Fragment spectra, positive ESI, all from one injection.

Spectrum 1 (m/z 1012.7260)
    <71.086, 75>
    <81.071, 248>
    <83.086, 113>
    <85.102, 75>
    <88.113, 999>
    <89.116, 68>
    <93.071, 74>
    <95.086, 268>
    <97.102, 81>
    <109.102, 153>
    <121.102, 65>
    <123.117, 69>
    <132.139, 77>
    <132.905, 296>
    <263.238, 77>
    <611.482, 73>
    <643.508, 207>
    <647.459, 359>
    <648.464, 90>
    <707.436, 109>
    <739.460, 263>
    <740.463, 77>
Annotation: Low-mass fragments fit 132.139 C7H18NO+, 123.117 C9H15+, 121.102 C9H13+, 109.102 C8H13+, 97.102 C7H13+, 95.086 C7H11+, 93.071 C7H9+, 88.113 C5H14N+, 85.102 C6H13+, 83.086 C6H11+, 81.071 C6H9+, 71.086 C5H11+. Observed at 15.9 min.

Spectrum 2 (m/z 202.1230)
    <102.092, 11>
    <173.084, 15>
    <174.092, 430> (C11H12NO+ loss of C2H4)
    <175.095, 37>
    <202.123, 999> (C13H16NO+ precursor)
Annotation: [M+H]+ of C13H15NO; best candidate, uncertain: 6-ethoxy-2,4-dimethylquinoline, CCOc1ccc2nc(C)cc(C)c2c1. Estimated probability 0.66. Observed at 16.0 min.
Candidates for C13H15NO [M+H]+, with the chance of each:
  6-ethoxy-2,4-dimethylquinoline, CCOc1ccc2nc(C)cc(C)c2c1: 66%
  not listed: 34%

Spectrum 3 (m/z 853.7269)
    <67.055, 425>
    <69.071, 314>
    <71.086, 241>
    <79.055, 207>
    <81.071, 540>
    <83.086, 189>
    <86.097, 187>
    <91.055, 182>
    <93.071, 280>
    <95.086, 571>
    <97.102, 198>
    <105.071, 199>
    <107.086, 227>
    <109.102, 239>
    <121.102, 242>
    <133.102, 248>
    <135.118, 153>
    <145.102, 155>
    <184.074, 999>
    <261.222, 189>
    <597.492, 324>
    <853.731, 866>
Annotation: Low-mass fragments fit 145.102 C11H13+, 135.118 C10H15+, 133.102 C10H13+, 121.102 C9H13+, 109.102 C8H13+, 107.086 C8H11+, 105.071 C8H9+, 97.102 C7H13+, 95.086 C7H11+, 93.071 C7H9+, 91.055 C7H7+, 86.097 C5H12N+, 83.086 C6H11+, 81.071 C6H9+, 79.055 C6H7+, 71.086 C5H11+, 69.071 C5H9+, 67.055 C5H7+. Commonly read as 91.055 (benzyl or tropylium), though other structures fit. Observed at 16.0 min.

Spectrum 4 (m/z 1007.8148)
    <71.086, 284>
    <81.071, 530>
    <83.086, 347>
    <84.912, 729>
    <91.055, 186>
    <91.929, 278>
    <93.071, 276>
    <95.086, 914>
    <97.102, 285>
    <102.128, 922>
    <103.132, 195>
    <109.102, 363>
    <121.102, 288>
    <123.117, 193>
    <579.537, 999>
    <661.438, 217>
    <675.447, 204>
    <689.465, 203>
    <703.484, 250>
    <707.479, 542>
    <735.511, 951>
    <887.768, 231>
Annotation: Low-mass fragments fit 123.117 C9H15+, 121.102 C9H13+, 109.102 C8H13+, 102.128 C6H16N+, 97.102 C7H13+, 95.086 C7H11+, 93.071 C7H9+, 91.055 C7H7+, 83.086 C6H11+, 81.071 C6H9+, 71.086 C5H11+. Commonly read as 91.055 (benzyl or tropylium), though other structures fit. Observed at 15.9 min.

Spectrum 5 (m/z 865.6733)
    <67.055, 187> (C5H7+)
    <69.071, 228> (C5H9+)
    <71.086, 187> (C5H11+)
    <81.071, 384> (C6H9+)
    <83.086, 230> (C6H11+)
    <85.102, 158> (C6H13+)
    <88.113, 575>
    <93.071, 220> (C7H9+)
    <95.086, 437> (C7H11+)
    <102.129, 235>
    <107.086, 173> (C8H11+)
    <109.102, 251> (C8H13+)
    <123.117, 157> (C9H15+)
    <133.102, 153> (C10H13+)
    <159.117, 377> (C12H15+)
    <161.133, 165> (C12H17+)
    <197.082, 479> (C10H13O4+)
    <367.336, 512> (C27H43+)
    <368.340, 174>
    <399.364, 362> (C28H47O+)
    <403.313, 367>
    <865.670, 999> (C53H94KO6+ precursor)
Annotation: Tentative composition C53H94KO6+. This ion alone may not settle the call. Estimated probability 0.52. Observed at 15.9 min.

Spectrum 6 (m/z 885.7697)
    <67.055, 774> (C5H7+)
    <69.071, 380> (C5H9+)
    <79.055, 231> (C6H7+)
    <81.071, 999> (C6H9+)
    <83.086, 295> (C6H11+)
    <91.055, 164> (C7H7+)
    <91.930, 131>
    <93.071, 290> (C7H9+)
    <95.086, 814> (C7H11+)
    <97.102, 187> (C7H13+)
    <102.128, 149> (C6H16N+)
    <107.086, 213> (C8H11+)
    <109.102, 305> (C8H13+)
    <121.102, 287> (C9H13+)
    <123.118, 184> (C9H15+)
    <135.118, 137> (C10H15+)
    <263.238, 149> (C18H31O+)
    <587.505, 935>
    <588.509, 723>
    <589.514, 147>
    <599.504, 567>
    <600.507, 371> (C38H66NO4+)
Annotation: Tentative composition C55H101N2O6+. This ion alone may not settle the call. Estimated probability 0.52. Observed at 16.0 min.

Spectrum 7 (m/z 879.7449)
    <67.055, 477> (C5H7+)
    <69.071, 296> (C5H9+)
    <79.055, 307> (C6H7+)
    <81.071, 741> (C6H9+)
    <83.086, 228> (C6H11+)
    <88.113, 189>
    <91.055, 136> (C7H7+)
    <91.932, 221>
    <93.071, 292> (C7H9+)
    <95.086, 590> (C7H11+)
    <97.102, 153> (C7H13+)
    <105.071, 182> (C8H9+)
    <107.086, 251> (C8H11+)
    <109.102, 349> (C8H13+)
    <119.086, 195> (C9H11+)
    <121.102, 276> (C9H13+)
    <123.117, 186> (C9H15+)
    <133.102, 166> (C10H13+)
    <135.117, 178> (C10H15+)
    <184.074, 170> (C9H12O4+•)
    <599.506, 199>
    <879.743, 999> (C55H100NaO6+ precursor)
Annotation: C55H100NaO6+; most likely C55H100O6 as [M+Na]+. No structure assigned. Likely class: Glycerolipids. Estimated probability 0.88. Observed at 15.9 min.

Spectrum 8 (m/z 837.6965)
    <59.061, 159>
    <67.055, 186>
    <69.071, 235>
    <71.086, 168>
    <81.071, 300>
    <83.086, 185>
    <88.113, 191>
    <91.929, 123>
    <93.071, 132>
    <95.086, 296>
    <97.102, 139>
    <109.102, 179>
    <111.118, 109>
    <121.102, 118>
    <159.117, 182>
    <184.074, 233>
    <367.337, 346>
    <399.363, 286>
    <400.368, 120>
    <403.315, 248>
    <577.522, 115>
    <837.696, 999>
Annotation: Low-mass fragments fit 121.102 C9H13+, 111.118 C8H15+, 109.102 C8H13+, 97.102 C7H13+, 95.086 C7H11+, 93.071 C7H9+, 88.113 C5H14N+, 83.086 C6H11+, 81.071 C6H9+, 71.086 C5H11+, 69.071 C5H9+, 67.055 C5H7+, 59.061 C2H7N2+. Observed at 16.0 min.

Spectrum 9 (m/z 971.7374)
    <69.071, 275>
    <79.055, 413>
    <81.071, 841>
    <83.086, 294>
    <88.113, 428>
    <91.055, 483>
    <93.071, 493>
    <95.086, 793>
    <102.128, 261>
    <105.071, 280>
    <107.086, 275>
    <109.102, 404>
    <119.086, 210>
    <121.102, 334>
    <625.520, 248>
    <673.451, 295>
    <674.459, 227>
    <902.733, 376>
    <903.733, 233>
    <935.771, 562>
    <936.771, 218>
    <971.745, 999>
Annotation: Neutral losses: HCl to 935.771. Low-mass fragments fit 121.102 C9H13+, 119.086 C9H11+, 109.102 C8H13+, 107.086 C8H11+, 105.071 C8H9+, 102.128 C6H16N+, 95.086 C7H11+, 93.071 C7H9+, 91.055 C7H7+, 88.113 C5H14N+, 83.086 C6H11+, 81.071 C6H9+, 79.055 C6H7+, 69.071 C5H9+. Commonly read as 91.055 (benzyl or tropylium), though other structures fit. Observed at 15.9 min.

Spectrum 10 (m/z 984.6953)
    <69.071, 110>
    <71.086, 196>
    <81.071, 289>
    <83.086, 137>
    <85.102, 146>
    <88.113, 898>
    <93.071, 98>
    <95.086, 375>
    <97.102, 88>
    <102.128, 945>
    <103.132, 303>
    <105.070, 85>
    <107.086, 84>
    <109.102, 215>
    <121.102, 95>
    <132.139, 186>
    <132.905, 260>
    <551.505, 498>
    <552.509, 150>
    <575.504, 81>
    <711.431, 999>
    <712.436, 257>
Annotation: Low-mass fragments fit 132.139 C7H18NO+, 121.102 C9H13+, 109.102 C8H13+, 107.086 C8H11+, 105.070 C8H9+, 102.128 C6H16N+, 97.102 C7H13+, 95.086 C7H11+, 93.071 C7H9+, 88.113 C5H14N+, 85.102 C6H13+, 83.086 C6H11+, 81.071 C6H9+, 71.086 C5H11+, 69.071 C5H9+. Observed at 15.9 min.

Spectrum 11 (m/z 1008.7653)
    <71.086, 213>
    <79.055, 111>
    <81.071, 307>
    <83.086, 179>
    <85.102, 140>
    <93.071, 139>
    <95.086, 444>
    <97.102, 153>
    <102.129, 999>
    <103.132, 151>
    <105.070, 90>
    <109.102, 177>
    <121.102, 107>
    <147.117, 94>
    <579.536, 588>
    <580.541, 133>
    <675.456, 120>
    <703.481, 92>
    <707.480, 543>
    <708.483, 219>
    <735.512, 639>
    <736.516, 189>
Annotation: Low-mass fragments fit 121.102 C9H13+, 109.102 C8H13+, 105.070 C8H9+, 102.129 C6H16N+, 97.102 C7H13+, 95.086 C7H11+, 93.071 C7H9+, 85.102 C6H13+, 83.086 C6H11+, 81.071 C6H9+, 79.055 C6H7+, 71.086 C5H11+. Observed at 16.0 min.

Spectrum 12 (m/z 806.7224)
    <57.071, 288> (C4H9+)
    <67.055, 495> (C5H7+)
    <69.071, 441> (C5H9+)
    <71.086, 388> (C5H11+)
    <81.071, 959> (C6H9+)
    <83.086, 400> (C6H11+)
    <93.071, 260> (C7H9+)
    <95.086, 999> (C7H11+)
    <97.102, 272> (C7H13+)
    <109.102, 497> (C8H13+)
    <121.102, 265> (C9H13+)
    <123.117, 301> (C9H15+)
    <135.117, 236> (C10H15+)
    <159.117, 474> (C12H15+)
    <279.232, 368> (C18H31O2+)
    <367.337, 564> (C27H43+)
    <368.340, 307>
    <399.363, 605> (C28H47O+)
    <400.367, 335>
    <405.311, 342>
    <509.458, 426> (C32H61O4+)
    <547.474, 258> (C35H63O4+)
Annotation: Tentative composition C50H96NO6+. Estimated probability 0.74. Observed at 16.0 min.

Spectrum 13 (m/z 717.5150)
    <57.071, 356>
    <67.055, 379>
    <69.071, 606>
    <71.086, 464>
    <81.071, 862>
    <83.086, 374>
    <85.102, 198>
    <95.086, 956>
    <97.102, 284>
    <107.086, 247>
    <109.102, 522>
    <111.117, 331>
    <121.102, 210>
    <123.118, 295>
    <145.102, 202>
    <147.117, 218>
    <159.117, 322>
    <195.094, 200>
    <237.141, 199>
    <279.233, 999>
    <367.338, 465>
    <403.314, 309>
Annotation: Low-mass fragments fit 159.117 C12H15+, 145.102 C11H13+, 123.118 C9H15+, 121.102 C9H13+, 111.117 C8H15+, 109.102 C8H13+, 107.086 C8H11+, 97.102 C7H13+, 95.086 C7H11+, 85.102 C6H13+, 83.086 C6H11+, 81.071 C6H9+, 71.086 C5H11+, 69.071 C5H9+, 67.055 C5H7+, 57.071 C4H9+. Observed at 16.0 min.

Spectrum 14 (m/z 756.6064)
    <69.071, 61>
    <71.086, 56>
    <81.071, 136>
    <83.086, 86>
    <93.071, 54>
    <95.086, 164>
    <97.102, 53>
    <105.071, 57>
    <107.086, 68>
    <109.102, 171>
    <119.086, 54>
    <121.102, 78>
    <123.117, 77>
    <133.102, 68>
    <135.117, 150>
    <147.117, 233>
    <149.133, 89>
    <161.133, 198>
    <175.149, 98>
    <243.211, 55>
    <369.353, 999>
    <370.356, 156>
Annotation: Low-mass fragments fit 161.133 C12H17+, 149.133 C11H17+, 147.117 C11H15+, 135.117 C10H15+, 133.102 C10H13+, 123.117 C9H15+, 121.102 C9H13+, 119.086 C9H11+, 109.102 C8H13+, 107.086 C8H11+, 105.071 C8H9+, 97.102 C7H13+, 95.086 C7H11+, 93.071 C7H9+, 83.086 C6H11+, 81.071 C6H9+, 71.086 C5H11+, 69.071 C5H9+. Observed at 16.0 min.

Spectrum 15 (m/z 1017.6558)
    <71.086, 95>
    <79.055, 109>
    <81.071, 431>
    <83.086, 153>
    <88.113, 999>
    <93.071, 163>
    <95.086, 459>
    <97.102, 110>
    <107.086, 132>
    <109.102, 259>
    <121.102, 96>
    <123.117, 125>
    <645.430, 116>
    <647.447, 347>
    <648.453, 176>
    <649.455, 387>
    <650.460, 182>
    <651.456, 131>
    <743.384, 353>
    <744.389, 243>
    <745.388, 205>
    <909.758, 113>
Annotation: Low-mass fragments fit 123.117 C9H15+, 121.102 C9H13+, 109.102 C8H13+, 107.086 C8H11+, 97.102 C7H13+, 95.086 C7H11+, 93.071 C7H9+, 88.113 C5H14N+, 83.086 C6H11+, 81.071 C6H9+, 79.055 C6H7+, 71.086 C5H11+. Observed at 15.9 min.

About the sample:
Organism or sample type: Homo sapiens
Acquired on: Q-Exactive
Preparation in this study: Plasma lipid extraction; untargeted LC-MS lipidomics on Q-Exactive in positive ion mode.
Material: plasma
Method: positive mode LC-MS, Q-Exactive
Clinical group: early-stage lung cancer
Study: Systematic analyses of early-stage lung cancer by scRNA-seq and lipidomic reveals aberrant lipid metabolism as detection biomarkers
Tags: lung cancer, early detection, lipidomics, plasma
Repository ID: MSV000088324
